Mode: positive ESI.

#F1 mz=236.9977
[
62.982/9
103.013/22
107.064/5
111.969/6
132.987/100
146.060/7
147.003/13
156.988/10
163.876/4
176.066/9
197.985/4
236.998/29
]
Likely inorganic or metal-containing ion. This scan alone may not settle the call. Retention 0.3 min.

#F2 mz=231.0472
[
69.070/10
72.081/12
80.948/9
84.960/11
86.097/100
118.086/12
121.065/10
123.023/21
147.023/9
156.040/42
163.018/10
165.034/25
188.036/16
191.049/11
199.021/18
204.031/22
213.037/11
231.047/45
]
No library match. Formula: undetermined. Precursor loses H2O to 213.037, CH4O to 199.021. Retention 0.3 min.

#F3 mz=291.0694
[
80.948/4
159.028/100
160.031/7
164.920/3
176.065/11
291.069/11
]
Likely Inosine, O=c1nc[nH]c2c1ncn2C1OC(CO)C(O)C1O (C10H12N4O5, [M+Na]+). Likely class: Purine nucleosides. Retention 0.4 min.
Fragment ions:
- 159.028: C5H4N4NaO+
- 291.069: C10H12N4NaO5+ (precursor)
Ranked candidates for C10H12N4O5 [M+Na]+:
- Inosine, O=c1nc[nH]c2c1ncn2C1OC(CO)C(O)C1O 0.83
- Allopurinol riboside, OCC1OC(n2ncc3c(O)ncnc32)C(O)C1O 0.03
- not listed 0.14

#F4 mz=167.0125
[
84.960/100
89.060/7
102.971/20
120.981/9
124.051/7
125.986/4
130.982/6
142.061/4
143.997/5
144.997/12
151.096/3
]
Likely inorganic or metal-containing ion. Retention 0.4 min.

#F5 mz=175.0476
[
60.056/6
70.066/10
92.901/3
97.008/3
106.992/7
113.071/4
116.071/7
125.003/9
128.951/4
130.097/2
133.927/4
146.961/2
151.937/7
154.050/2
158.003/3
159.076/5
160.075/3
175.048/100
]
Ion formula probably C7H8N2NaO2+. Another ion of the same compound would help confirm this. Retention 0.4 min.

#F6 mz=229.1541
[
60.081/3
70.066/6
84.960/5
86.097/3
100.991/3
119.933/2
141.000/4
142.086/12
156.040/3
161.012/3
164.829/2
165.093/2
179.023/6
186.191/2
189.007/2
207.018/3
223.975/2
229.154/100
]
Ion formula probably C11H21N2O3+. This scan alone may not settle the call. Retention 0.4 min.

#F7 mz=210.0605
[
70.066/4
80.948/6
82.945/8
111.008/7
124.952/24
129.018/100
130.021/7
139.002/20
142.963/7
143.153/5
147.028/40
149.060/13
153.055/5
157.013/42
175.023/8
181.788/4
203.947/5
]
Likely Citric acid, O=C(O)CC(O)(CC(=O)O)C(=O)O (C6H8O7, [M+NH4]+). Likely class: Carboxylic acids and derivatives. Retention 0.4 min.
Fragment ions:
- 111.008: C5H3O3+ (CH9NO4 lost)
- 129.018: C5H5O4+ (CH7NO3 lost)
- 147.028: C5H7O5+ (CH5NO2 lost)
- 157.013: C6H5O5+ (2 H2O + NH3 lost)
- 175.023: C6H7O6+ (H2O + NH3 lost)
Ranked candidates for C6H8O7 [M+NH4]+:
- Citric acid, O=C(O)CC(O)(CC(=O)O)C(=O)O 0.90
- not listed 0.10

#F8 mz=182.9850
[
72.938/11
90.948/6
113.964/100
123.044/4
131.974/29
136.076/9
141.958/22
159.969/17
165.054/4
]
Likely inorganic or metal-containing ion. Retention 0.4 min.

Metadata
Species: Homo sapiens
Instrument: Q Exactive
This injection: material: blood plasma
Study: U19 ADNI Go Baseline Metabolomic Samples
Tags: plasma
Repository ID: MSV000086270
